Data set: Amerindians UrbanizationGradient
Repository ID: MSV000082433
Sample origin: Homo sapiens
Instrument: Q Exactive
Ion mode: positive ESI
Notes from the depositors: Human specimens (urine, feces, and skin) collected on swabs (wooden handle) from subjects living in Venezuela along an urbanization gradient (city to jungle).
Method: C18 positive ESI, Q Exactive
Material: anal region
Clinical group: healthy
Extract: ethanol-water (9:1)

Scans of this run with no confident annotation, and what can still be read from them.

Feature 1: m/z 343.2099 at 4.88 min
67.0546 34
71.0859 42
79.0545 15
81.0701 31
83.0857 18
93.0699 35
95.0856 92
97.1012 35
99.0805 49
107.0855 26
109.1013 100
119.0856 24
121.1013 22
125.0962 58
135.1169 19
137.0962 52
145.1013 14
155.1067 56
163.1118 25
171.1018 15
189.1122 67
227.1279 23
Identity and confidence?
Likely formula C18H30O6 ([M+H]+, ion C18H31O6+).
Peak assignments: m/z 227.1279 C12H19O4+ | m/z 189.1122 C9H17O4+ | m/z 171.1018 C9H15O3+ | m/z 163.1118 C11H15O+ | m/z 155.1067 C9H15O2+ | m/z 145.1013 C11H13+ | m/z 137.0962 C9H13O+ | m/z 135.1169 C10H15+ | m/z 119.0856 C9H11+ | m/z 109.1013 C8H13+ | m/z 107.0855 C8H11+ | m/z 99.0805 C6H11O+ | m/z 97.1012 C7H13+ | m/z 95.0856 C7H11+ | m/z 93.0699 C7H9+ | m/z 83.0857 C6H11+ | m/z 81.0701 C6H9+ | m/z 79.0545 C6H7+ | m/z 71.0859 C5H11+ | m/z 67.0546 C5H7+

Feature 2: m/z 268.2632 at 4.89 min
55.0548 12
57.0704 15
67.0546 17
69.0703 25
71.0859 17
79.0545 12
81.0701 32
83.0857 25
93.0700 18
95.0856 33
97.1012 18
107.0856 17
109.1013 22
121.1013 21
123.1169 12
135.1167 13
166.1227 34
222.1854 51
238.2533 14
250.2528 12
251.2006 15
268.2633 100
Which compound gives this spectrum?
Best ion formula, uncertain: C17H34NO+.
Peak assignments: m/z 268.2633 C17H34NO+ precursor | m/z 250.2528 C17H32N+ | m/z 238.2533 C16H32N+ | m/z 135.1167 C10H15+ | m/z 123.1169 C9H15+ | m/z 109.1013 C8H13+ | m/z 107.0856 C8H11+ | m/z 97.1012 C7H13+ | m/z 95.0856 C7H11+ | m/z 93.0700 C7H9+ | m/z 83.0857 C6H11+ | m/z 81.0701 C6H9+ | m/z 79.0545 C6H7+ | m/z 71.0859 C5H11+ | m/z 69.0703 C5H9+ | m/z 67.0546 C5H7+ | m/z 57.0704 C4H9+ | m/z 55.0548 C4H7+

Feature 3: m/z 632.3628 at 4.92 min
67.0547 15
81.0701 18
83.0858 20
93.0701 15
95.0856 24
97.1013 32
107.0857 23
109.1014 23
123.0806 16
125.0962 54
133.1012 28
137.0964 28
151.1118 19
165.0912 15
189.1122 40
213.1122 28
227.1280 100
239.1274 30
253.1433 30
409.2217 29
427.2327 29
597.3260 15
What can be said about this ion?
Neutral losses: H2O + NH3 to 597.3260. Fragments with one fitting formula: 151.1118 C10H15O+, 137.0964 C9H13O+, 109.1014 C8H13+, 107.0857 C8H11+, 97.1013 C7H13+, 95.0856 C7H11+, 93.0701 C7H9+, 83.0858 C6H11+, 81.0701 C6H9+, 67.0547 C5H7+. Tentative formulas, best first: C31H54NO12+, score 0.50. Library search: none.

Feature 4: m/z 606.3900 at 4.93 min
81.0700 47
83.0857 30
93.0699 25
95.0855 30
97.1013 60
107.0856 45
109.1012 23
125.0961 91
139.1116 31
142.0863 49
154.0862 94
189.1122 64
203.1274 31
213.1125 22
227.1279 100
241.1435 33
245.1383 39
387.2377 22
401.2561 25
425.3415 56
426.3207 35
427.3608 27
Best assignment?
Fragments with one fitting formula: 142.0863 C7H12NO2+, 109.1012 C8H13+, 107.0856 C8H11+, 97.1013 C7H13+, 95.0855 C7H11+, 93.0699 C7H9+, 83.0857 C6H11+, 81.0700 C6H9+. Tentative formulas, best first: C36H52N3O5+, score 0.14. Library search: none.

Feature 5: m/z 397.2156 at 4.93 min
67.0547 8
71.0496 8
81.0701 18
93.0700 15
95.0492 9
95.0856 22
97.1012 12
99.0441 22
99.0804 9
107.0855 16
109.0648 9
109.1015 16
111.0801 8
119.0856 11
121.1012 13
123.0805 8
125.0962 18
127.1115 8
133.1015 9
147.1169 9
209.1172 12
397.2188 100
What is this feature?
Tentative formulas, best first: C28H29O2+, score 0.61; C20H33N2O4S+, score 0.36. Under C28H29O2+: fragment formulas: 147.1169 C11H15+, 127.1115 C8H15O+, 119.0856 C9H11+, 111.0801 C7H11O+, 109.1015 C8H13+, 109.0648 C7H9O+, 107.0855 C8H11+, 99.0804 C6H11O+, 99.0441 C5H7O2+, 97.1012 C7H13+, 95.0856 C7H11+, 95.0492 C6H7O+, 93.0700 C7H9+, 81.0701 C6H9+, 71.0496 C4H7O+, 67.0547 C5H7+. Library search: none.

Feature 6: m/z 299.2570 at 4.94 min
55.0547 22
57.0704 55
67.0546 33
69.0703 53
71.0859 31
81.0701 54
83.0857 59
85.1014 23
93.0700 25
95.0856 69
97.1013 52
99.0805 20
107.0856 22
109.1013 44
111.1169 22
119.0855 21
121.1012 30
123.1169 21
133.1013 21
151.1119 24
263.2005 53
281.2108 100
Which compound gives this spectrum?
Likely formula C18H34O3 ([M+H]+, ion C18H35O3+).
Peak assignments: m/z 151.1119 C10H15O+ | m/z 123.1169 C9H15+ | m/z 119.0855 C9H11+ | m/z 111.1169 C8H15+ | m/z 109.1013 C8H13+ | m/z 107.0856 C8H11+ | m/z 99.0805 C6H11O+ | m/z 97.1013 C7H13+ | m/z 95.0856 C7H11+ | m/z 93.0700 C7H9+ | m/z 85.1014 C6H13+ | m/z 83.0857 C6H11+ | m/z 81.0701 C6H9+ | m/z 71.0859 C5H11+ | m/z 69.0703 C5H9+ | m/z 67.0546 C5H7+ | m/z 57.0704 C4H9+ | m/z 55.0547 C4H7+

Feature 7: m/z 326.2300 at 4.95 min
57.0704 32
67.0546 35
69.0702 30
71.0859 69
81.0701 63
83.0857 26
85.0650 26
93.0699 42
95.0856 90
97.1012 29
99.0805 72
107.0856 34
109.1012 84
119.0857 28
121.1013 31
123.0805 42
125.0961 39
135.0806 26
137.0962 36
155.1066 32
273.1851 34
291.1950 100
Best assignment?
Fragments with one fitting formula: 119.0857 C9H11+, 109.1012 C8H13+, 107.0856 C8H11+, 99.0805 C6H11O+, 97.1012 C7H13+, 95.0856 C7H11+, 93.0699 C7H9+, 85.0650 C5H9O+, 83.0857 C6H11+, 81.0701 C6H9+, 71.0859 C5H11+, 69.0702 C5H9+, 67.0546 C5H7+, 57.0704 C4H9+. No confident formula. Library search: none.

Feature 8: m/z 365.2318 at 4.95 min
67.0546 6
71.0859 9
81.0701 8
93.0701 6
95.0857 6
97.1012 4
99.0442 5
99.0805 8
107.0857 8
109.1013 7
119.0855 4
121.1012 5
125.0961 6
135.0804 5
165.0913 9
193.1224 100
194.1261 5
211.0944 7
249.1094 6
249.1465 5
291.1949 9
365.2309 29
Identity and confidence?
Likely formula C21H32O5 ([M+H]+, ion C21H33O5+). This scan alone may not settle the call.
Chance of each structure for C21H32O5 [M+H]+: CC(C)=CCC(O)C1(O)C(O)=C(C(=O)CC(C)C)C(=O)C1CC=C(C)C, p=22% | CCC(C)C(=O)C1=C(O)C(O)(C(O)CC=C(C)C)C(CC=C(C)C)C1=O, p=11% | CC(C)=CCC1=C(O)C(O)(CCC(C)C)C(=O)C(C(=O)CC(C)C)=C1O, p=4% | none of these, p=63%
Peak assignments: m/z 365.2309 C21H33O5+ precursor | m/z 291.1949 C18H27O3+ | m/z 193.1224 C12H17O2+ | m/z 165.0913 C10H13O2+ | m/z 135.0804 C9H11O+ | m/z 119.0855 C9H11+ | m/z 109.1013 C8H13+ | m/z 107.0857 C8H11+ | m/z 99.0805 C6H11O+ | m/z 99.0442 C5H7O2+ | m/z 97.1012 C7H13+ | m/z 95.0857 C7H11+ | m/z 93.0701 C7H9+ | m/z 81.0701 C6H9+ | m/z 71.0859 C5H11+ | m/z 67.0546 C5H7+
